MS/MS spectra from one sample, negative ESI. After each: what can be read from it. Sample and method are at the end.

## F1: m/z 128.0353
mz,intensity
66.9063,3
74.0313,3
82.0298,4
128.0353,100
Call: Ion formula C5H6NO3-; adduct and structure open. RT 25.6 min. CE 40.

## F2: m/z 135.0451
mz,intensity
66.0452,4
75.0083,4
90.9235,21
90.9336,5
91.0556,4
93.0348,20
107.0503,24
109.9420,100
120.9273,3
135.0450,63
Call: Ion C8H7O2-, likely [M-H]- of C8H8O2; structure open. The spectrum may be mixed. RT 25.6 min. CE 40.

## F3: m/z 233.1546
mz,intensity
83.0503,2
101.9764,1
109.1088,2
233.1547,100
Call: Ion formula C15H21O2-; adduct and structure open. RT 25.6 min. CE 40.

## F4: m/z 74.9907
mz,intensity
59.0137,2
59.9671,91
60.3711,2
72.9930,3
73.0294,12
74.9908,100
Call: Ion C2H3OS-, likely [M-H]- of C2H4OS; structure open. Estimated probability 0.88. The spectrum may be mixed. RT 25.6 min. CE 40.
Possible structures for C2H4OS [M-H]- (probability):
Thioacetic acid, CC(=O)S 55%
something else 45%

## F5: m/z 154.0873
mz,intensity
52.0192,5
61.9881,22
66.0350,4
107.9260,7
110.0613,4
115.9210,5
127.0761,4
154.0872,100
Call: Ion formula probably C8H12NO2-. RT 25.6 min. CE 40.

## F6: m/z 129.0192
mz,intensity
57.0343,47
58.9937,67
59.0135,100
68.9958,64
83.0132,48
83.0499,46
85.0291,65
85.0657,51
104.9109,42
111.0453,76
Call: Ion formula C5H5O4-; adduct and structure open. The spectrum may be mixed. RT 25.6 min. CE 40.

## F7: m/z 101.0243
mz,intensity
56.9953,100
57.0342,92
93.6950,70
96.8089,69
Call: Ion formula C4H5O3-; adduct and structure open. A better scan would help confirm this. The spectrum may be mixed. RT 25.6 min. CE 40.

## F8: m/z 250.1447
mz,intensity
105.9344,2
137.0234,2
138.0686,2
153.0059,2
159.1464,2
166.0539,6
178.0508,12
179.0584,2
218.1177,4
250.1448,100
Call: Ion C14H20NO3-, likely [M-H]- of C14H21NO3; structure open. Estimated probability 0.86. RT 25.6 min. CE 40.
Fragment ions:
250.1448: C14H20NO3- precursor
218.1177: C13H16NO2-
179.0584: C9H9NO3-•
178.0508: C9H8NO3-
138.0686: C8H10O2-•
137.0234: C7H5O3-

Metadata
Acquired on: Thermo Q Exactive HF-X Orbitrap
Sample: method: data-dependent MS/MS, negative mode; run type: pooled QC; chromatography: HILIC; SeQuant ZIC- pHILIC (150 x 2.1mm,5um); material: Brain
Project: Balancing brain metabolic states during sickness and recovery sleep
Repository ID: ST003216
